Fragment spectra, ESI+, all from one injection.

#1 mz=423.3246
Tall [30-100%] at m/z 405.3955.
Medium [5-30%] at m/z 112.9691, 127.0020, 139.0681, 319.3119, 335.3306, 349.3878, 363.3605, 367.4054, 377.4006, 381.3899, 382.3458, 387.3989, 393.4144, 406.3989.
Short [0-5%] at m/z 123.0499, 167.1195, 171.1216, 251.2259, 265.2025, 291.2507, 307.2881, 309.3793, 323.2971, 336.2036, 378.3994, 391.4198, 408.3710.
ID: Ion formula probably C27H44NaO2+. Another ion of the same compound would help confirm this. Much of the strong signal is not assigned to this ion. RT = 1866 s

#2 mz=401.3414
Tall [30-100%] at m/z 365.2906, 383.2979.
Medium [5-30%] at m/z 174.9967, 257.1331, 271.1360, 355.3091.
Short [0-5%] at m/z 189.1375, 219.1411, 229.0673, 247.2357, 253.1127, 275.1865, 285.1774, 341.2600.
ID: Ion formula C27H45O2+; adduct and structure open. This scan alone may not settle the call. Much of the strong signal is not assigned to this ion. RT = 1870 s

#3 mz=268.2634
Tall [30-100%] at m/z 268.2639 [precursor].
Medium [5-30%] at m/z 95.0853 [C7H11+], 97.1010 [C7H13+], 100.0758 [C5H10NO+], 109.1011 [C8H13+], 111.0806 [C7H11O+], 111.1169 [C8H15+], 114.0915 [C6H12NO+], 121.1013 [C9H13+], 128.1072 [C7H14NO+], 135.1172 [C10H15+], 142.1228 [C8H16NO+], 149.1328, 163.1485, 227.9258, 233.2268 [C17H29+], 237.9214, 251.2374 [C17H31O+].
Short [0-5%] at m/z 97.0648 [C6H9O+], 107.0854 [C8H11+], 123.1170 [C9H15+], 125.0963 [C8H13O+], 137.1326 [C10H17+], 139.1117 [C9H15O+], 156.1382 [C9H18NO+], 170.1540 [C10H20NO+], 177.1638, 209.9154.
ID: Ion formula C17H34NO+; adduct and structure open. Estimated probability 0.97. RT = 1875 s

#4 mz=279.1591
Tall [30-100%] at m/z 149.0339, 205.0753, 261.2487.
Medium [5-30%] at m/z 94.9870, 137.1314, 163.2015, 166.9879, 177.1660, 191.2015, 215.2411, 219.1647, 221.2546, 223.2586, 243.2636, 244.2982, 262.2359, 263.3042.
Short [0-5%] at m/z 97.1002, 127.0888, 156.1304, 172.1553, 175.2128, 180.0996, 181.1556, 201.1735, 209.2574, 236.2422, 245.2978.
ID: Ion formula C16H23O4+; adduct and structure open. This scan alone may not settle the call. Much of the strong signal is not assigned to this ion. RT = 1877 s

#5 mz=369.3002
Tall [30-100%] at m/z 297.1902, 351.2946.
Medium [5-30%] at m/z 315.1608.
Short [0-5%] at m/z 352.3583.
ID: Ion formula probably C22H41O4+. This scan alone may not settle the call. Much of the strong signal is not assigned to this ion. RT = 1885 s

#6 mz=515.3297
Tall [30-100%] at m/z 403.2040 [C23H32O4P+], 459.2668 [C27H40O4P+].
Medium [5-30%] at m/z 347.1412 [C19H24O4P+], 515.3289 [precursor].
ID: Likely formula C31H47O4P ([M+H]+, ion C31H48O4P+). Estimated probability 0.85. RT = 1885 s

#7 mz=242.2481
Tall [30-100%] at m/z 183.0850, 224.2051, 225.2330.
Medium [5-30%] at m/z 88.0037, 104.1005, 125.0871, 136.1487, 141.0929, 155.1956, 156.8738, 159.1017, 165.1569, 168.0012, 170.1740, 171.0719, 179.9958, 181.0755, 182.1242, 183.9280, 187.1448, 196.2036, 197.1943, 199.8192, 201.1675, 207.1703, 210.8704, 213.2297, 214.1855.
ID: Ion formula probably C15H32NO+. This scan alone may not settle the call. Much of the strong signal is not assigned to this ion. RT = 1892 s

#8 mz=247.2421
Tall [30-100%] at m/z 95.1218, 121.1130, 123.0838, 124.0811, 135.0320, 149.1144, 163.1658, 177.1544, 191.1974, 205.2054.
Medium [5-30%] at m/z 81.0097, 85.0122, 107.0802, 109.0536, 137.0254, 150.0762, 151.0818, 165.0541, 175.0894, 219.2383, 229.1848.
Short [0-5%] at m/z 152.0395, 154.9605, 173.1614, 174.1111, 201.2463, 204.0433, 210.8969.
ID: Ion formula C18H31+; adduct and structure open. This scan alone may not settle the call. Much of the strong signal is not assigned to this ion. RT = 1900 s

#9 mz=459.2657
Tall [30-100%] at m/z 347.1409 [C19H24O4P+], 403.2037 [C23H32O4P+].
Medium [5-30%] at m/z 291.0782 [C15H16O4P+], 459.2661 [precursor].
ID: Ion formula probably C27H40O4P+. Estimated probability 0.54. RT = 1902 s

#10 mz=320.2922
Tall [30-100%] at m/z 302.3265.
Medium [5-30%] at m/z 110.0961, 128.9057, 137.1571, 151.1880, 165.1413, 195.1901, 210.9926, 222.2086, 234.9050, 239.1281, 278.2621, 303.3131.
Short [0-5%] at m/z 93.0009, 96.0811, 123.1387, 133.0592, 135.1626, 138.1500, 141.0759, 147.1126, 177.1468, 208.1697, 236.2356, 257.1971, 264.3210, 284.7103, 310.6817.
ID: Ion formula probably C19H39NNaO+. Another ion of the same compound would help confirm this. Much of the strong signal is not assigned to this ion. RT = 1905 s

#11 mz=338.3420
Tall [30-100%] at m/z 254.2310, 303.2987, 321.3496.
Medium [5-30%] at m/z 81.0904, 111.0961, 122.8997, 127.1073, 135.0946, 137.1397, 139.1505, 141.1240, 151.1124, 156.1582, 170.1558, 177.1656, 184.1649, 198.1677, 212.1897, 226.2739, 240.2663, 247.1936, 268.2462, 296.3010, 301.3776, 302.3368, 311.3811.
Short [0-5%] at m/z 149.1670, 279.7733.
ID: Ion formula probably C22H44NO+. This scan alone may not settle the call. RT = 1908 s

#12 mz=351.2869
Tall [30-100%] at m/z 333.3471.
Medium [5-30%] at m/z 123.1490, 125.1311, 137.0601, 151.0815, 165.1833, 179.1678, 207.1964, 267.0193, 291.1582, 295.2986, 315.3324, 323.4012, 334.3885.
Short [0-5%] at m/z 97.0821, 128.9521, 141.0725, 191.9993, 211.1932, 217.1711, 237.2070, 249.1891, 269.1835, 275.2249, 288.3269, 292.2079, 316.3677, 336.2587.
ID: Ion formula probably C20H40NaO3+. Another ion of the same compound would help confirm this. RT = 1909 s

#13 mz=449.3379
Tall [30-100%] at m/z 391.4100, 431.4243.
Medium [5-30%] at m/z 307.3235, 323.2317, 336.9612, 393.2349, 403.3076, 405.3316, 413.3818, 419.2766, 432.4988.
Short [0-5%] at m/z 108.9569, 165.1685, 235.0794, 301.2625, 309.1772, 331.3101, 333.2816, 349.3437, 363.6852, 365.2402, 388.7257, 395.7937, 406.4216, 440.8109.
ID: Ion formula probably C26H45N2O4+. This scan alone may not settle the call. Much of the strong signal is not assigned to this ion. RT = 1910 s

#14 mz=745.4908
Tall [30-100%] at m/z 219.1624 [C14H21NO+•], 728.2767.
Medium [5-30%] at m/z 672.5369.
Short [0-5%] at m/z 203.2513, 560.3624, 689.5546.
ID: Likely formula C44H61N3O6 ([M+NH4]+, ion C44H65N4O6+). Another ion of the same compound would help confirm this. Estimated probability 0.72. RT = 1916 s

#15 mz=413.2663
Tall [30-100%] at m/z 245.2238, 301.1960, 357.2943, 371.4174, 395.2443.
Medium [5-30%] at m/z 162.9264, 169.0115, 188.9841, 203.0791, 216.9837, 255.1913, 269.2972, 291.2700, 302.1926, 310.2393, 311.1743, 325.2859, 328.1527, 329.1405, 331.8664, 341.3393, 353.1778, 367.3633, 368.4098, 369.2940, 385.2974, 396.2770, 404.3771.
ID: Ion formula C24H38NaO4+; adduct and structure open. This scan alone may not settle the call. RT = 1917 s

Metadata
Species: Homo sapiens
Instrument: LTQ Orbitrap Velos
Preparation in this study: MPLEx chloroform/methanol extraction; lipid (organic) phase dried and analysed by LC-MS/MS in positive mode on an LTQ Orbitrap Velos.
Method: lipidomics, positive mode
Treatment: mock infection
Material: Calu-3 2B4 cells
Time: 12 hours
Study: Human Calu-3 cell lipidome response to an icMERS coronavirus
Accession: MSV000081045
